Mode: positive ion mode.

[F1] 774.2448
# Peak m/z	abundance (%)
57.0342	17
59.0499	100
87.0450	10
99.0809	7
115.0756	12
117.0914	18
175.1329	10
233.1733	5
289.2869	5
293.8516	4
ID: Small ions: 117.0914 C6H13O2+, 115.0756 C6H11O2+, 99.0809 C6H11O+, 59.0499 C3H7O+, 57.0342 C3H5O+. Retention 10.1 min.

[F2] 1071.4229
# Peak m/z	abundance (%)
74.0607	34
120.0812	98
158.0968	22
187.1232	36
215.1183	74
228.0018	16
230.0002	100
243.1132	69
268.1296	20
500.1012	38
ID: Small ions: 158.0968 C11H12N+, 120.0812 C8H10N+, 74.0607 C3H8NO+. Retention 10.1 min.

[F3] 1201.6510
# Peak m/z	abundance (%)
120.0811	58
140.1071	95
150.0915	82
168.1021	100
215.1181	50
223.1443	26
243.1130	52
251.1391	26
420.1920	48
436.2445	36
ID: Tentative composition C61H89N10O15+. Retention 10.0 min.
Assigned peaks: m/z 120.0811 C8H10N+; m/z 140.1071 C8H14NO+; m/z 150.0915 C9H12NO+; m/z 168.1021 C9H14NO2+; m/z 215.1181 C13H15N2O+; m/z 223.1443 C12H19N2O2+; m/z 243.1130 C14H15N2O2+; m/z 251.1391 C13H19N2O3+

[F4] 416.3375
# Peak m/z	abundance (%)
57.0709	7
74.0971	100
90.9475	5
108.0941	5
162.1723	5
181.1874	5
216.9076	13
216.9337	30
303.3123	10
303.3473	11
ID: Small ions: 74.0971 C4H12N+. Formula candidates: C23H46NO5+ (score 0.25, explains 33%). Retention 9.7 min.

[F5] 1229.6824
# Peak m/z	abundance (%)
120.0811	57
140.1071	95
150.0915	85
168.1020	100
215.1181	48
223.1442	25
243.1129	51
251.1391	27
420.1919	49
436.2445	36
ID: Small ions: 150.0915 C9H12NO+, 140.1071 C8H14NO+, 120.0811 C8H10N+. Retention 10.0 min.

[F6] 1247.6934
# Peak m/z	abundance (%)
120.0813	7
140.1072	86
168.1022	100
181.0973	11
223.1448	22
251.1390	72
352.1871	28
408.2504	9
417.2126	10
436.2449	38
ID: Small ions: 140.1072 C8H14NO+, 120.0813 C8H10N+. Retention 10.0 min.

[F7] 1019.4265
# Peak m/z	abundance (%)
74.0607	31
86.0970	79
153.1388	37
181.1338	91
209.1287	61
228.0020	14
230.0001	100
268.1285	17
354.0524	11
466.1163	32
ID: Small ions: 153.1388 C9H17N2+, 86.0970 C5H12N+, 74.0607 C3H8NO+. Retention 10.0 min.

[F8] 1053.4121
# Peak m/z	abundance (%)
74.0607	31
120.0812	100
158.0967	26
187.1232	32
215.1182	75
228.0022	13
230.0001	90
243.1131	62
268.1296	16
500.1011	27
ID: Small ions: 158.0967 C11H12N+, 120.0812 C8H10N+, 74.0607 C3H8NO+. Retention 10.1 min.

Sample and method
Instrument: Q Exactive HF
Sample: material: rivulariapeptolide 1155; dose: 100 ug/mL; run type: standard
Title: Native Metabolomics - Chymotrypsin Binding Validation Experiments
